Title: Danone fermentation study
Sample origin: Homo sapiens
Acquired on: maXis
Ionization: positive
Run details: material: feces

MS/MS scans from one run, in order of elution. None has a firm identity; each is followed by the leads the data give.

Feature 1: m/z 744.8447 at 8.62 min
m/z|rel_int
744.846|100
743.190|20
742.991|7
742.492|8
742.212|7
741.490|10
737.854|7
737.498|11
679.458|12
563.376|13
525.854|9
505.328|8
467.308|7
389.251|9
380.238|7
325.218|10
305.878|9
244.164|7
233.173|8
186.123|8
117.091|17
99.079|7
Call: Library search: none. Formula: undetermined. Low-mass fragments fit 117.091 C6H13O2+.

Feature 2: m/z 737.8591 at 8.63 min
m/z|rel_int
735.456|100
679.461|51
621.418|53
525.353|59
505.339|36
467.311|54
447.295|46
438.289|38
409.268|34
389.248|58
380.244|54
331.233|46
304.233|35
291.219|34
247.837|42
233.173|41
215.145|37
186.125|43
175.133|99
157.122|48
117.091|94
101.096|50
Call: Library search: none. Formula: undetermined. Low-mass fragments fit 157.122 C9H17O2+, 117.091 C6H13O2+, 101.096 C6H13O+.

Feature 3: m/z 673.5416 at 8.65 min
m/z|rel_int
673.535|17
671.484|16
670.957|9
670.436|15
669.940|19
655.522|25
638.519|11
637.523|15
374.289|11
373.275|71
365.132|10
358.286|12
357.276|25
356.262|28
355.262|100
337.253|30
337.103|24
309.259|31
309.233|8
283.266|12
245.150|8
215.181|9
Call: Ion formula C42H73O6+; adduct and structure open. A better scan would help confirm this.

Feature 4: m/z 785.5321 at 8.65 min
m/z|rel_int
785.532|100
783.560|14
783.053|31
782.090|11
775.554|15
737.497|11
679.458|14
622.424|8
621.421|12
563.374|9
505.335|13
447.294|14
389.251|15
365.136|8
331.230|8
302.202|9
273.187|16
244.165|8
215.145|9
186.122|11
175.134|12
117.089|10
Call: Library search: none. Formula: undetermined.

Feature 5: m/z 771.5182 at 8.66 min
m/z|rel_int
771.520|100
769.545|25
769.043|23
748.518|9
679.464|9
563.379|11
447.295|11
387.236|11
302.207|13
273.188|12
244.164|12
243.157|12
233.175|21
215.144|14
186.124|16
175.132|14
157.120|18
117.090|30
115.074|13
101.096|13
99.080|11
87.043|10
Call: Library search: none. Formula: undetermined. Low-mass fragments fit 101.096 C6H13O+, 99.080 C6H11O+, 87.043 C4H7O2+.

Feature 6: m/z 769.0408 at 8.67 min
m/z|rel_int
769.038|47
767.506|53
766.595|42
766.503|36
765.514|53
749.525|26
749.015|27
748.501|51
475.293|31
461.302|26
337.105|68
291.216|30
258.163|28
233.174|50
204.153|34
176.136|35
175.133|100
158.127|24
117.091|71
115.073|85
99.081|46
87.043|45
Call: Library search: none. Formula: undetermined. Low-mass fragments fit 117.091 C6H13O2+, 99.081 C6H11O+.

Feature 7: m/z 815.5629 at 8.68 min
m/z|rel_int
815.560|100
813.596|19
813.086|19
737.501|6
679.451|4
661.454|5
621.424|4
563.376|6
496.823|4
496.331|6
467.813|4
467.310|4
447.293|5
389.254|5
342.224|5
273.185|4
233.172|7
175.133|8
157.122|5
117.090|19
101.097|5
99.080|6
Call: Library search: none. Formula: undetermined. Low-mass fragments fit 157.122 C9H17O2+, 99.080 C6H11O+.

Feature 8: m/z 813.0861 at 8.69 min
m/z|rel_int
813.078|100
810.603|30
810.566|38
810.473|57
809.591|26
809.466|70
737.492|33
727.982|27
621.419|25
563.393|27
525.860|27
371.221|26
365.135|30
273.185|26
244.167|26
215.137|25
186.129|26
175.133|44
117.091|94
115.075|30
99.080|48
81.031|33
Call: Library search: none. Formula: undetermined. Low-mass fragments fit 117.091 C6H13O2+, 115.075 C6H11O2+, 99.080 C6H11O+.

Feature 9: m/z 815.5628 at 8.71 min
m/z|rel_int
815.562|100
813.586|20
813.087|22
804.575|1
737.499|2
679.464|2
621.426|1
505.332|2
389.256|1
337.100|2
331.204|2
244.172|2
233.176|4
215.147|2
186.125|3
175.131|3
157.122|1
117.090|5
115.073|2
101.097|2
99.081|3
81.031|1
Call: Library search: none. Formula: undetermined. Low-mass fragments fit 157.122 C9H17O2+, 99.081 C6H11O+.

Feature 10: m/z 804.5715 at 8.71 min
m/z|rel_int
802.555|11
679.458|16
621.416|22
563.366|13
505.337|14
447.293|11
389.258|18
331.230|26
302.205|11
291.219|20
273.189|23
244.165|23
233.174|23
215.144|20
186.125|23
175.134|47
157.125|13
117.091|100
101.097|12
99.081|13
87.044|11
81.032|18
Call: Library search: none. Formula: undetermined. Low-mass fragments fit 117.091 C6H13O2+, 99.081 C6H11O+, 87.044 C4H7O2+.

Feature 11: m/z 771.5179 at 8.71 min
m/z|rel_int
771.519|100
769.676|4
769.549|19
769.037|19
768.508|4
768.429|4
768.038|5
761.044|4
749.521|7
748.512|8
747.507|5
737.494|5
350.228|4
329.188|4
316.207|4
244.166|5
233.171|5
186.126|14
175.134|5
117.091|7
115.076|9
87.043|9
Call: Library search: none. Formula: undetermined. Low-mass fragments fit 117.091 C6H13O2+, 115.076 C6H11O2+.

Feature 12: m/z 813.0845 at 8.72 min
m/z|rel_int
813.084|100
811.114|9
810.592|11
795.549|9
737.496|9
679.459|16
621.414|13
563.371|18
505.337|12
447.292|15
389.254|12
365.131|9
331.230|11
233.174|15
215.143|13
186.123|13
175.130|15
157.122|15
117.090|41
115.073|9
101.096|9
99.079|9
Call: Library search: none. Formula: undetermined. Low-mass fragments fit 157.122 C9H17O2+, 117.090 C6H13O2+, 101.096 C6H13O+.

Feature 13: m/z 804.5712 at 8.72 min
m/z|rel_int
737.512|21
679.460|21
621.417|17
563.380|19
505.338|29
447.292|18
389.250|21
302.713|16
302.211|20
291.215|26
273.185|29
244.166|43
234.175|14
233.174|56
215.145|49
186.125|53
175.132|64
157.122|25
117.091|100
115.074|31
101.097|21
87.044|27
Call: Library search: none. Formula: undetermined. Low-mass fragments fit 157.122 C9H17O2+, 117.091 C6H13O2+, 87.044 C4H7O2+.

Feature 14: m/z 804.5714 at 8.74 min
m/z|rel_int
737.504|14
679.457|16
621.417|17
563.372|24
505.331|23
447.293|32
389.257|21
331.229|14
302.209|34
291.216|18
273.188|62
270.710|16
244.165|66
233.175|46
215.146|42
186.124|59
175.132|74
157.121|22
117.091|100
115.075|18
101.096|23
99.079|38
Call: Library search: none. Formula: undetermined. Low-mass fragments fit 117.091 C6H13O2+, 101.096 C6H13O+.

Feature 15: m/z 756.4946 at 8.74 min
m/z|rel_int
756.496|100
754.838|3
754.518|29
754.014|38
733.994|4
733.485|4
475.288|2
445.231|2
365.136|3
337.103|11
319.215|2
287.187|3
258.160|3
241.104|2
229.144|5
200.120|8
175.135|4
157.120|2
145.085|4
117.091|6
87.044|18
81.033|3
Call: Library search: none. Formula: undetermined. Low-mass fragments fit 117.091 C6H13O2+, 87.044 C4H7O2+.

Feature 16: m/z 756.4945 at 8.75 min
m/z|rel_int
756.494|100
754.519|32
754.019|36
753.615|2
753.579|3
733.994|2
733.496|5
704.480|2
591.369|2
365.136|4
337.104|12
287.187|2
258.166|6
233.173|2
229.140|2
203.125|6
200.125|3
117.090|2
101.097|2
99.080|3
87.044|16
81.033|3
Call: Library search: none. Formula: undetermined. Low-mass fragments fit 99.080 C6H11O+, 87.044 C4H7O2+.

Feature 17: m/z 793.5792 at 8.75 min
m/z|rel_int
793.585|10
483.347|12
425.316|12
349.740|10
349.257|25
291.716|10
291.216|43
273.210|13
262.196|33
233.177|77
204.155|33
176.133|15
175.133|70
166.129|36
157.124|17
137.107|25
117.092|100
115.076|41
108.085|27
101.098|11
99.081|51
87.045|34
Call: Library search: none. Formula: undetermined. Low-mass fragments fit 137.107 C8H13N2+, 99.081 C6H11O+.

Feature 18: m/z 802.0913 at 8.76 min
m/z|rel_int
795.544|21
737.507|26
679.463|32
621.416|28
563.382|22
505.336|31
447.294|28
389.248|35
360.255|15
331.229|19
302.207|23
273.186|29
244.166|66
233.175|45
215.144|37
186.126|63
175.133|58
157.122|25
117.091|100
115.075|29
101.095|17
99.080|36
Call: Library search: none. Formula: undetermined. Low-mass fragments fit 157.122 C9H17O2+, 117.091 C6H13O2+.

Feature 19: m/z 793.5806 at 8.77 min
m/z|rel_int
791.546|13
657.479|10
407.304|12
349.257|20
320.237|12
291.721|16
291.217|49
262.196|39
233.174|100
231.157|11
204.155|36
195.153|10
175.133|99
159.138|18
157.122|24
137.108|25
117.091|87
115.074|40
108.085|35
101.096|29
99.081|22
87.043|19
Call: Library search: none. Formula: undetermined. Low-mass fragments fit 159.138 C9H19O2+, 157.122 C9H17O2+, 117.091 C6H13O2+, 101.096 C6H13O+, 99.081 C6H11O+.

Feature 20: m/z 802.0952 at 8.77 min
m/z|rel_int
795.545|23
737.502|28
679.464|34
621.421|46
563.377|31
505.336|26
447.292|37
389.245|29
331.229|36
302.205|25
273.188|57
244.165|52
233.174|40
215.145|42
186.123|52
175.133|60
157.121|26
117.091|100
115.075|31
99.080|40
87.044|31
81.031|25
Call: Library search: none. Formula: undetermined. Low-mass fragments fit 117.091 C6H13O2+, 115.075 C6H11O2+, 87.044 C4H7O2+.

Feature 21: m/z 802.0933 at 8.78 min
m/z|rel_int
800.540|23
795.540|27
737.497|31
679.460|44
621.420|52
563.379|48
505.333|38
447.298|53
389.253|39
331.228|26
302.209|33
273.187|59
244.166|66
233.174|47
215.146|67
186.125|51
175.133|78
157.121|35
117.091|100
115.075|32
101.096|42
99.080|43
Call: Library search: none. Formula: undetermined. Low-mass fragments fit 117.091 C6H13O2+, 115.075 C6H11O2+, 101.096 C6H13O+, 99.080 C6H11O+.

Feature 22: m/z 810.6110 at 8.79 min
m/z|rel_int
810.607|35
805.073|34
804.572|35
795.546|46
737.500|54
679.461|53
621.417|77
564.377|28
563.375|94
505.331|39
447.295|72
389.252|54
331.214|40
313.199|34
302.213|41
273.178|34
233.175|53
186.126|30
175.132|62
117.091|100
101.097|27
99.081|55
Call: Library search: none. Formula: undetermined. Low-mass fragments fit 117.091 C6H13O2+.
